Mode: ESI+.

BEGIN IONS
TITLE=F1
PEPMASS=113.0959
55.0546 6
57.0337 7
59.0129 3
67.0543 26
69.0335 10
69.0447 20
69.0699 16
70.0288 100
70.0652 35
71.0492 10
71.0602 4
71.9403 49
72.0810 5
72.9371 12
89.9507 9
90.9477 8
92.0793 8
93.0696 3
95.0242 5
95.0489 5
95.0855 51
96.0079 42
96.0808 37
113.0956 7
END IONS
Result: Losses from the precursor: H2O to 95.0855, C3H6 to 71.0492, C2H6O to 67.0543. By mass alone: 95.0855 C7H11+, 71.0492 C4H7O+, 70.0652 C4H8N+, 69.0699 C5H9+, 69.0447 C3H5N2+, 69.0335 C4H5O+, 67.0543 C5H7+, 57.0337 C3H5O+, 55.0546 C4H7+. No formula scored well. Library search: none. It comes off at 12.8 min.

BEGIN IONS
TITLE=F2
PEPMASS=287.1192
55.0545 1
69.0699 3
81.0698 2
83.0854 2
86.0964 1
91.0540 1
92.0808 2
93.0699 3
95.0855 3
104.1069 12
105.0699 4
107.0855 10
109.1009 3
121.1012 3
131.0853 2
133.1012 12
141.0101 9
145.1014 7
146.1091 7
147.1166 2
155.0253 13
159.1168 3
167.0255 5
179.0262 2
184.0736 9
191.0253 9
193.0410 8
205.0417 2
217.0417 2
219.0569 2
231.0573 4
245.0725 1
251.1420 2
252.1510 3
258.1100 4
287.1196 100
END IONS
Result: Losses from the precursor: HCl to 251.1420, C3H6 to 245.0725, C4H8 to 231.0573, C5H8 to 219.0569. By mass alone: 159.1168 C12H15+, 147.1166 C11H15+, 145.1014 C11H13+, 133.1012 C10H13+, 131.0853 C10H11+, 121.1012 C9H13+, 109.1009 C8H13+, 107.0855 C8H11+, 105.0699 C8H9+, 95.0855 C7H11+, 93.0699 C7H9+, 91.0540 C7H7+, 86.0964 C5H12N+, 83.0854 C6H11+, 81.0698 C6H9+, 69.0699 C5H9+, 55.0545 C4H7+. Formula candidates: C16H16FN2O2+ (score 0.19, explains 90%). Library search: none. It comes off at 12.8 min.

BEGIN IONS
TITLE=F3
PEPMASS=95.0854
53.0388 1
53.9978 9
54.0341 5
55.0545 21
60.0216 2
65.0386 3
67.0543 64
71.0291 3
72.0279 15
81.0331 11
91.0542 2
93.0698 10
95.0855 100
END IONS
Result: Tentative composition C7H11+. Possibly formed in the source. It comes off at 12.9 min.
Fragment ions: m/z 55.0545 C4H7+ loss of C3H4 | m/z 65.0386 C5H5+ loss of C2H6 | m/z 67.0543 C5H7+ loss of C2H4 | m/z 95.0855 C7H11+ precursor

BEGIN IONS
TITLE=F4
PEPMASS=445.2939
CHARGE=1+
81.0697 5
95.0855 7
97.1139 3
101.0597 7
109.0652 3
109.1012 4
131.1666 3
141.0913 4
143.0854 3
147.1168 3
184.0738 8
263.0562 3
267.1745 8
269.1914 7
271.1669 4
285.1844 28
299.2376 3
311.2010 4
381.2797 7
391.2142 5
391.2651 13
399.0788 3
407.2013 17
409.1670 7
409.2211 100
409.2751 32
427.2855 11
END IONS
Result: The ion is C27H41O5+. It comes off at 12.9 min.

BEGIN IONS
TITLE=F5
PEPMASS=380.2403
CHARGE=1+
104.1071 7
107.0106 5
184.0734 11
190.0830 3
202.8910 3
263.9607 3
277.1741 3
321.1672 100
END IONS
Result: Tentatively the lipid CAR 12:1;O (C19H35NO5, [M+Na]+). It comes off at 13.0 min.
Fragment ions: m/z 104.1071 C5H14NO+ | m/z 107.0106 C4H4NaO2+ | m/z 321.1672 C16H26NaO5+ loss of C3H9N

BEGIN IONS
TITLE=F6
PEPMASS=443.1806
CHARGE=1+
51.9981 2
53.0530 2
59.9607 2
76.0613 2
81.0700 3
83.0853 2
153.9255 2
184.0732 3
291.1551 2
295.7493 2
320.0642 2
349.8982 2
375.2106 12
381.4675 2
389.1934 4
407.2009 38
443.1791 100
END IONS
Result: By mass alone: 83.0853 C6H11+, 81.0700 C6H9+. No formula scored well. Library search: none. It comes off at 13.2 min.

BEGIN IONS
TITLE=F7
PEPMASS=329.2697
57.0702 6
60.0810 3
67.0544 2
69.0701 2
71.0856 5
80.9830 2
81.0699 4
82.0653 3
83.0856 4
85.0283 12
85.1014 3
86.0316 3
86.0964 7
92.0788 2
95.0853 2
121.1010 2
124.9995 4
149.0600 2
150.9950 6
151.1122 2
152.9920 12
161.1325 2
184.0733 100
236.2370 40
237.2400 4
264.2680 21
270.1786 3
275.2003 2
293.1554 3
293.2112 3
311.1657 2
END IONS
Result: By mass alone: 86.0964 C5H12N+, 85.0283 C4H5O2+, 71.0856 C5H11+, 57.0702 C4H9+. No formula scored well. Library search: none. It comes off at 13.2 min.

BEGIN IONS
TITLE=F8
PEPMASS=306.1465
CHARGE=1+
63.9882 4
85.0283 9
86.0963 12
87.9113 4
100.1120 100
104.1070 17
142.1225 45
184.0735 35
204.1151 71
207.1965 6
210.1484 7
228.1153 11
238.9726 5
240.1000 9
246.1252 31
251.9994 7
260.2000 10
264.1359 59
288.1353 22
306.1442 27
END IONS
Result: Losses from the precursor: H2O to 288.1353, C2H2O to 264.1359, C2H4O2 to 246.1252. Formula candidates: C13H25NO5P+ (score 0.83, explains 82%); C14H25ClNO4+ (score 0.12, explains 82%). If right, neutral C13H24NO5P, [M+H]+. Assuming C13H25NO5P+: peaks explained: 288.1353 C13H23NO4P+, 264.1359 C11H23NO4P+, 246.1252 C11H21NO3P+, 240.1000 C8H19NO5P+, 210.1484 C12H20NO2+, 184.0735 C5H15NO4P+, 142.1225 C8H16NO+, 104.1070 C5H14NO+, 100.1120 C6H14N+, 86.0963 C5H12N+, 85.0283 C4H5O2+. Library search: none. It comes off at 13.2 min.

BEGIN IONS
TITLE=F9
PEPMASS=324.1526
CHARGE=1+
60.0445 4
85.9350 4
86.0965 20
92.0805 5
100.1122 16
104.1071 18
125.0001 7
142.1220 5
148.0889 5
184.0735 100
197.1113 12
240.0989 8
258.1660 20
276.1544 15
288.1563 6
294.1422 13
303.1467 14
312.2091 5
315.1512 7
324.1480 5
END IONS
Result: Losses from the precursor: CH2O to 294.1422. By mass alone: 104.1071 C5H14NO+, 100.1122 C6H14N+, 86.0965 C5H12N+. No formula scored well. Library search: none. It comes off at 13.3 min.

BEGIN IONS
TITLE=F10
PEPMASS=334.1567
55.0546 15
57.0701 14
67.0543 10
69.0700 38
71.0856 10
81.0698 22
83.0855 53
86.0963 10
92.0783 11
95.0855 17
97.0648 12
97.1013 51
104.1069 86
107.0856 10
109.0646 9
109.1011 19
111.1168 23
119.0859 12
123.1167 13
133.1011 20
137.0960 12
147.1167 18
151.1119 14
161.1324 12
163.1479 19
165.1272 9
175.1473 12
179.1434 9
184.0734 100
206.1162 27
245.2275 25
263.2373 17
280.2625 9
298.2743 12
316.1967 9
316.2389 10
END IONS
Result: By mass alone: 165.1272 C11H17O+, 163.1479 C12H19+, 161.1324 C12H17+, 151.1119 C10H15O+, 147.1167 C11H15+, 137.0960 C9H13O+, 133.1011 C10H13+, 123.1167 C9H15+, 119.0859 C9H11+, 111.1168 C8H15+, 109.1011 C8H13+, 109.0646 C7H9O+, 107.0856 C8H11+, 104.1069 C5H14NO+, 97.1013 C7H13+, 97.0648 C6H9O+, 95.0855 C7H11+, 86.0963 C5H12N+, 83.0855 C6H11+, 81.0698 C6H9+, 71.0856 C5H11+, 69.0700 C5H9+, 67.0543 C5H7+, 57.0701 C4H9+, 55.0546 C4H7+. No formula scored well. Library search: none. It comes off at 13.4 min.

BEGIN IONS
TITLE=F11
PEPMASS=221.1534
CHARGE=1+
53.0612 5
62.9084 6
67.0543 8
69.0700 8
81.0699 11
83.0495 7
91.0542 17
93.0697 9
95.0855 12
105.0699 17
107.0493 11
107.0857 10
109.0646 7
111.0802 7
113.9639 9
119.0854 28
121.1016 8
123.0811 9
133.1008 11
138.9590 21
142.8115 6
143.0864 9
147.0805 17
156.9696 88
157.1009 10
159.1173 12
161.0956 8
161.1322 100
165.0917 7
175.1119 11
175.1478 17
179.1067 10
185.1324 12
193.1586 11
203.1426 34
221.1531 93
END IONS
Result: Ion C14H21O2+, likely [M+H]+ of C14H20O2; structure open. It comes off at 13.4 min.
Fragment ions: m/z 67.0543 C5H7+ loss of C9H14O2 | m/z 69.0700 C5H9+ loss of C9H12O2 | m/z 81.0699 C6H9+ loss of C8H12O2 | m/z 83.0495 C5H7O+ loss of C9H14O | m/z 91.0542 C7H7+ loss of C7H14O2 | m/z 93.0697 C7H9+ loss of C7H12O2 | m/z 95.0855 C7H11+ loss of C7H10O2 | m/z 105.0699 C8H9+ loss of C6H12O2 | m/z 107.0493 C7H7O+ loss of C7H14O | m/z 107.0857 C8H11+ loss of C6H10O2 | m/z 109.0646 C7H9O+ loss of C7H12O | m/z 111.0802 C7H11O+ loss of C7H10O | m/z 119.0854 C9H11+ loss of C5H10O2 | m/z 121.1016 C9H13+ loss of C5H8O2 | m/z 123.0811 C8H11O+ loss of C6H10O | m/z 133.1008 C10H13+ loss of C4H8O2 | m/z 143.0864 C11H11+ loss of C3H10O2 | m/z 147.0805 C10H11O+ loss of C4H10O | m/z 157.1009 C12H13+ loss of C2H8O2 | m/z 159.1173 C12H15+ loss of C2H6O2 | m/z 161.0956 C11H13O+ loss of C3H8O | m/z 161.1322 C12H17+ loss of C2H4O2 | m/z 165.0917 C10H13O2+ loss of C4H8 | m/z 175.1119 C12H15O+ loss of C2H6O | m/z 175.1478 C13H19+ loss of CH2O2 | m/z 179.1067 C11H15O2+ loss of C3H6 | m/z 185.1324 C14H17+ loss of 2 H2O | m/z 193.1586 C13H21O+ loss of CO | m/z 203.1426 C14H19O+ loss of H2O | m/z 221.1531 C14H21O2+ precursor
Structure candidates for C14H20O2 [M+H]+, most likely first: C=C1CCCC2(C)CC3OC(=O)CC3CC12 0.13 | other 0.87

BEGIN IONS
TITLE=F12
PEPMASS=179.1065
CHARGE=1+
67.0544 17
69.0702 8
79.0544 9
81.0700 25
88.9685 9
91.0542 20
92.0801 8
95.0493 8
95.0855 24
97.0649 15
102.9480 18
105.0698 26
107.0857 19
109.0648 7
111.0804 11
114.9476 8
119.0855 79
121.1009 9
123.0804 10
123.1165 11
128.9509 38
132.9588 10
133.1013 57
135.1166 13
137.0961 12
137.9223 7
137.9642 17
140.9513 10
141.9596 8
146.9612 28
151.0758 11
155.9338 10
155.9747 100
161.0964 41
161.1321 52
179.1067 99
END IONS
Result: Ion C11H15O2+, likely [M+H]+ of C11H14O2; structure open. It comes off at 13.4 min.
Fragment ions: m/z 67.0544 C5H7+ loss of C6H8O2 | m/z 69.0702 C5H9+ loss of C6H6O2 | m/z 79.0544 C6H7+ loss of C5H8O2 | m/z 81.0700 C6H9+ loss of C5H6O2 | m/z 91.0542 C7H7+ loss of C4H8O2 | m/z 95.0493 C6H7O+ loss of C5H8O | m/z 95.0855 C7H11+ loss of C4H4O2 | m/z 97.0649 C6H9O+ loss of C5H6O | m/z 105.0698 C8H9+ loss of C3H6O2 | m/z 107.0857 C8H11+ loss of C3H4O2 | m/z 109.0648 C7H9O+ loss of C4H6O | m/z 111.0804 C7H11O+ loss of C4H4O | m/z 119.0855 C9H11+ loss of C2H4O2 | m/z 121.1009 C9H13+ loss of C2H2O2 | m/z 123.0804 C8H11O+ loss of C3H4O | m/z 123.1165 C9H15+ loss of C2O2 | m/z 133.1013 C10H13+ loss of CH2O2 | m/z 135.1166 C10H15+ loss of CO2 | m/z 137.0961 C9H13O+ loss of C2H2O | m/z 151.0758 C9H11O2+ loss of C2H4 | m/z 161.0964 C11H13O+ loss of H2O | m/z 179.1067 C11H15O2+ precursor
Structure candidates for C11H14O2 [M+H]+, most likely first: CC12CCC(=O)C=C1CCCC2=O 0.08 | 4,7a-dimethyl-2,3,6,7-tetrahydroindene-1,5-dione, CC1=C2CCC(=O)C2(C)CCC1=O 0.07 | other 0.85

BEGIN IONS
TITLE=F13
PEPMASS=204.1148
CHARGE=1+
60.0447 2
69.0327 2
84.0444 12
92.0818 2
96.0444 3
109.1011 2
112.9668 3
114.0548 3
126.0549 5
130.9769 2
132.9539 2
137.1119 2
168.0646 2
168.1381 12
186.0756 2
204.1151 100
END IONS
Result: Losses from the precursor: HCl to 168.1381. By mass alone: 168.1381 C10H18NO+, 109.1011 C8H13+, 96.0444 C5H6NO+, 84.0444 C4H6NO+, 60.0447 C2H6NO+. No formula scored well. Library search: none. It comes off at 13.4 min.

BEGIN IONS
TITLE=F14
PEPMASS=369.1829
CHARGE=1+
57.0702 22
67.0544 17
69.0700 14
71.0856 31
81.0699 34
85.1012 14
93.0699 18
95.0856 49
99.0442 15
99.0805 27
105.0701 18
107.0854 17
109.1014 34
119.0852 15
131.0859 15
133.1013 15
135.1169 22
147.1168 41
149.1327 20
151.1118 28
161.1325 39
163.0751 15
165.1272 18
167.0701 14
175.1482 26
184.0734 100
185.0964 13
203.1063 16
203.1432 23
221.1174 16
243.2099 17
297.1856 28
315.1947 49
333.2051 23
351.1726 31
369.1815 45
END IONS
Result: Losses from the precursor: H2O to 351.1726. By mass alone: 165.1272 C11H17O+, 161.1325 C12H17+, 151.1118 C10H15O+, 149.1327 C11H17+, 147.1168 C11H15+, 135.1169 C10H15+, 133.1013 C10H13+, 131.0859 C10H11+, 119.0852 C9H11+, 109.1014 C8H13+, 107.0854 C8H11+, 105.0701 C8H9+, 99.0805 C6H11O+, 99.0442 C5H7O2+, 95.0856 C7H11+, 93.0699 C7H9+, 85.1012 C6H13+, 81.0699 C6H9+, 71.0856 C5H11+, 69.0700 C5H9+, 67.0544 C5H7+, 57.0702 C4H9+. No formula scored well. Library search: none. It comes off at 13.5 min.

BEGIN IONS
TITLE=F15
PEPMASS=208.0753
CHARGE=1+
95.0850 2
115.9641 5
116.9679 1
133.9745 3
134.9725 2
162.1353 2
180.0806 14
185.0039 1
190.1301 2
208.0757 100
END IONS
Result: Ion C14H10NO+, likely [M+H]+ of C14H9NO; structure open. It comes off at 13.5 min.

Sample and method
Source: Homo sapiens
Run details: method: LC-MS/MS positive, data-dependent MS2 setting IE1; material: cord serum
Study: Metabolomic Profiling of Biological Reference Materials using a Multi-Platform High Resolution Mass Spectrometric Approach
Tags: Metabolomics, Biofluid
